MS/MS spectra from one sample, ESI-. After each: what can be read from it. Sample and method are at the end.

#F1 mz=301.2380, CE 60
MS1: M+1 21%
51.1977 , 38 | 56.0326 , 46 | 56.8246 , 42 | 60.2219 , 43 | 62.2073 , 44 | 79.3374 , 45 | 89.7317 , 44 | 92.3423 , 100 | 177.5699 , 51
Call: Composition C17H33O4-; not identified further. A better scan would help confirm this. Some main peaks are unassigned, so the spectrum may be mixed. It comes off at 412 s.

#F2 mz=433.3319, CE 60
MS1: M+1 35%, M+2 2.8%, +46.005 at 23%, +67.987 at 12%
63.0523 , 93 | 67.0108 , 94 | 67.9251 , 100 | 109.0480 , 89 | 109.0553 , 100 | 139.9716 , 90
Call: Best ion formula, uncertain: C27H45O4-. A better scan would help confirm this. Some main peaks are unassigned, so the spectrum may be mixed. It comes off at 403 s.

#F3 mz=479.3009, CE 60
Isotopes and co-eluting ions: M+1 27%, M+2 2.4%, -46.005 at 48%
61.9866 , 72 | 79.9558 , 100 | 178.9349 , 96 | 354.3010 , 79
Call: Composition C27H43O7-; not identified further. A better scan would help confirm this. Some main peaks are unassigned, so the spectrum may be mixed. It comes off at 427 s.

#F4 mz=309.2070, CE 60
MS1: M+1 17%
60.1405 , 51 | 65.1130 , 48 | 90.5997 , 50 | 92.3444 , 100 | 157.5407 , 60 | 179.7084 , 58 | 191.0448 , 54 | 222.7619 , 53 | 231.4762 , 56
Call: Best ion formula, uncertain: C18H29O4-. A better scan would help confirm this. Some main peaks are unassigned, so the spectrum may be mixed. It comes off at 432 s.

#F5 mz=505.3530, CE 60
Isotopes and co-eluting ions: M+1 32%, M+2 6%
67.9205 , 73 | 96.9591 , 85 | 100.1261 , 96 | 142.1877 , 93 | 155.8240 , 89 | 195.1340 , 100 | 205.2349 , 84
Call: Best ion formula, uncertain: C30H49O6-. Some main peaks are unassigned, so the spectrum may be mixed. It comes off at 416 s.

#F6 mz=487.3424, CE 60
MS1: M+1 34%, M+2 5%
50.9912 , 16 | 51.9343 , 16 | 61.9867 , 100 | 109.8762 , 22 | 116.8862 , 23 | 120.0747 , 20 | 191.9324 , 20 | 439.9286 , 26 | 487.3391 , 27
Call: Best ion formula, uncertain: C30H47O5-. A better scan would help confirm this. Some main peaks are unassigned, so the spectrum may be mixed. It comes off at 412 s.

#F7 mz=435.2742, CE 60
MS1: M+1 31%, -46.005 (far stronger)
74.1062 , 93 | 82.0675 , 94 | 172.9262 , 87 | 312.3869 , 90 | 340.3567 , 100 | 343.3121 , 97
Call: Composition C25H39O6-; not identified further. A better scan would help confirm this. Some main peaks are unassigned, so the spectrum may be mixed. It comes off at 412 s.

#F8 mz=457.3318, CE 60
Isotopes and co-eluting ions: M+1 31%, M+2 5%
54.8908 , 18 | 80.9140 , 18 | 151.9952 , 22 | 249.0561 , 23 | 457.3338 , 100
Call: Best ion formula, uncertain: C29H45O4-. It comes off at 414 s.

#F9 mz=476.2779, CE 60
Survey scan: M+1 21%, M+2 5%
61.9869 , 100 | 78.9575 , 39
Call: Best ion formula, uncertain: C23H43NO7P-. A better scan would help confirm this. It comes off at 433 s.

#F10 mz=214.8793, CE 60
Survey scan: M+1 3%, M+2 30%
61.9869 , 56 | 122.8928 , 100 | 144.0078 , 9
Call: Reads as inorganic or metal-containing ion. A better scan would help confirm this. It comes off at 397 s.

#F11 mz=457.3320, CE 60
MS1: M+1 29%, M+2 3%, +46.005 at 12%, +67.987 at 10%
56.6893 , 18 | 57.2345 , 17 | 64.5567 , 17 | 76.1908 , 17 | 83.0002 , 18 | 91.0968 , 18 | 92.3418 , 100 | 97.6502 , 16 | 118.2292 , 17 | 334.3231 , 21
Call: Best ion formula, uncertain: C29H45O4-. Some main peaks are unassigned, so the spectrum may be mixed. It comes off at 427 s.

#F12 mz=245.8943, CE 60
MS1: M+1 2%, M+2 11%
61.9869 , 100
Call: Reads as inorganic or metal-containing ion. It comes off at 431 s.

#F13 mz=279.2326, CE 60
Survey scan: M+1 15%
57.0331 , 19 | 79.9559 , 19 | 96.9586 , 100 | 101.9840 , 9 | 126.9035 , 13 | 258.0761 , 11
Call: Best ion formula, uncertain: C18H31O2-. A better scan would help confirm this. Some main peaks are unassigned, so the spectrum may be mixed. It comes off at 423 s.

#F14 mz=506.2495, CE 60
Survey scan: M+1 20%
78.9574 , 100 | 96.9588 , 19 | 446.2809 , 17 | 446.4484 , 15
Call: Best ion formula, uncertain: C21H42NNaO9P-. This ion alone may not settle the call. Some main peaks are unassigned, so the spectrum may be mixed. It comes off at 409 s.

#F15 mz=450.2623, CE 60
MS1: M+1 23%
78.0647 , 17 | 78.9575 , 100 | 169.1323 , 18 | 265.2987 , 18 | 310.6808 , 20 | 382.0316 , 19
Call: Best ion formula, uncertain: C21H41NO7P-. Some main peaks are unassigned, so the spectrum may be mixed. It comes off at 406 s.

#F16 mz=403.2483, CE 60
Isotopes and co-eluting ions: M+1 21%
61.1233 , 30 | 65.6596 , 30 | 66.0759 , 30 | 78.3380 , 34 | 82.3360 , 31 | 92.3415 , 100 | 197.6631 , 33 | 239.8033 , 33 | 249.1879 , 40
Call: Best ion formula, uncertain: C24H35O5-. Some main peaks are unassigned, so the spectrum may be mixed. It comes off at 410 s.

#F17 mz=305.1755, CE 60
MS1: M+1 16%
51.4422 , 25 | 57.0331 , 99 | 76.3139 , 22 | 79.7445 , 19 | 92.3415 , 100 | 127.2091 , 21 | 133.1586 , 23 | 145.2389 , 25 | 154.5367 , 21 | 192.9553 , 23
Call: Best ion formula, uncertain: C18H25O4-. Some main peaks are unassigned, so the spectrum may be mixed. It comes off at 394 s.

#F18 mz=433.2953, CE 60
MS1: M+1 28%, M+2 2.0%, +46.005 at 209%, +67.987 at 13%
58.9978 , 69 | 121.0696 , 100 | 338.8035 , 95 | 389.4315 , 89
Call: Best ion formula, uncertain: C26H41O5-. This ion alone may not settle the call. Some main peaks are unassigned, so the spectrum may be mixed. It comes off at 427 s.

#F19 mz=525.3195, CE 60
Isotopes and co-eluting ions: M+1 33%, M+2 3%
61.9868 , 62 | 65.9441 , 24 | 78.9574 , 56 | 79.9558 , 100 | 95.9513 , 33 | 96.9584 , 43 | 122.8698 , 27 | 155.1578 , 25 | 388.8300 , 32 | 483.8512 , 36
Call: Best ion formula, uncertain: C30H46NaO6-. This ion alone may not settle the call. Some main peaks are unassigned, so the spectrum may be mixed. It comes off at 408 s.

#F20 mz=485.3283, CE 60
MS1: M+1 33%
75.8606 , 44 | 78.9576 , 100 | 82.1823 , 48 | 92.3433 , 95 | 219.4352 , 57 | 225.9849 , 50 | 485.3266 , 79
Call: Best ion formula, uncertain: C30H45O5-. A better scan would help confirm this. Some main peaks are unassigned, so the spectrum may be mixed. It comes off at 429 s.

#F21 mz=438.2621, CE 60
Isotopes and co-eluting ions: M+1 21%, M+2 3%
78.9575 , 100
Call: Ion C20H41NO7P-, likely [M-H]- of C20H42NO7P; structure open. Some main peaks are unassigned, so the spectrum may be mixed. It comes off at 416 s.

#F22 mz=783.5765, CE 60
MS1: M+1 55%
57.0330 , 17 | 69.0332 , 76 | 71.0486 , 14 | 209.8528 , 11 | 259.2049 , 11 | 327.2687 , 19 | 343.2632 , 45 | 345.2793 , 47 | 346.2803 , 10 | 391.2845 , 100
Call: Best ion formula, uncertain: C48H79O8-. This ion alone may not settle the call. It comes off at 433 s.

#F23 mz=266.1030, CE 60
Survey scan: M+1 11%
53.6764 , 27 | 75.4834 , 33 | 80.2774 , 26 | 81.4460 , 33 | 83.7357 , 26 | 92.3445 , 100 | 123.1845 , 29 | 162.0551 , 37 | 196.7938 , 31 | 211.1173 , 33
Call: Best ion formula, uncertain: C13H16NO5-. Some main peaks are unassigned, so the spectrum may be mixed. It comes off at 412 s.

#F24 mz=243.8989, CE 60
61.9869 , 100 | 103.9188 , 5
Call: Reads as inorganic or metal-containing ion. A better scan would help confirm this. It comes off at 420 s.

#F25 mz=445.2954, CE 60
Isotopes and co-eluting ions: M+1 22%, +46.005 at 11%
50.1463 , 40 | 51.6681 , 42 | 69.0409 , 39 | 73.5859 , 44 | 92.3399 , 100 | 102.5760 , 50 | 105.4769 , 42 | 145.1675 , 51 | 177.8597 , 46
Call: Best ion formula, uncertain: C27H41O5-. Some main peaks are unassigned, so the spectrum may be mixed. It comes off at 416 s.

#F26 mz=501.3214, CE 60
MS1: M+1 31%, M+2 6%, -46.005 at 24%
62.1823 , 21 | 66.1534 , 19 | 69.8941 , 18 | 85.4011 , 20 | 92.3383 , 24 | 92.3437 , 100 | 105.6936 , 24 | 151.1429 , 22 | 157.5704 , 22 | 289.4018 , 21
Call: Best ion formula, uncertain: C30H45O6-. This ion alone may not settle the call. Some main peaks are unassigned, so the spectrum may be mixed. It comes off at 427 s.

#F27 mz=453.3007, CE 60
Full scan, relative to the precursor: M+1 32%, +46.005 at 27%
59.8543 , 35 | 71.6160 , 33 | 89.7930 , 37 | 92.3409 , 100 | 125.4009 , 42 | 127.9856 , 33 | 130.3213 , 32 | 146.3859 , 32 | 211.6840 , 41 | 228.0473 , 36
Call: Best ion formula, uncertain: C29H41O4-. This ion alone may not settle the call. Some main peaks are unassigned, so the spectrum may be mixed. It comes off at 427 s.

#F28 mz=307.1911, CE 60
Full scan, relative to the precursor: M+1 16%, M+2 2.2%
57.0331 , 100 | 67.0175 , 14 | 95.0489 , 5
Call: Best ion formula, uncertain: C18H27O4-. A better scan would help confirm this. It comes off at 435 s.

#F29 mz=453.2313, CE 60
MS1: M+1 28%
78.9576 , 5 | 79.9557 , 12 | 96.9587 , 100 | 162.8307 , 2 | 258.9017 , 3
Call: Best ion formula, uncertain: C24H37O6S-. A better scan would help confirm this. It comes off at 395 s.

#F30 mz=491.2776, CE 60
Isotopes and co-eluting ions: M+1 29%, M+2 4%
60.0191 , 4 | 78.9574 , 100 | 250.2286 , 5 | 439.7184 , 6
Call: Best ion formula, uncertain: C24H44O8P-. Some main peaks are unassigned, so the spectrum may be mixed. It comes off at 397 s.

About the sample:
Organism: Rattus norvegicus
Mass spectrometer: Thermo Q Exactive Orbitrap
This injection: health: CCl4-induced liver fibrosis; material: feces; time: 2 weeks; dose: 100 mg/kg body weight; concentration: 100 mg/kg (body weight); chromatography: Reversed phase; ACQUITY UPLC HSS T3 (100 x 2.1mm, 1.8um)
Study: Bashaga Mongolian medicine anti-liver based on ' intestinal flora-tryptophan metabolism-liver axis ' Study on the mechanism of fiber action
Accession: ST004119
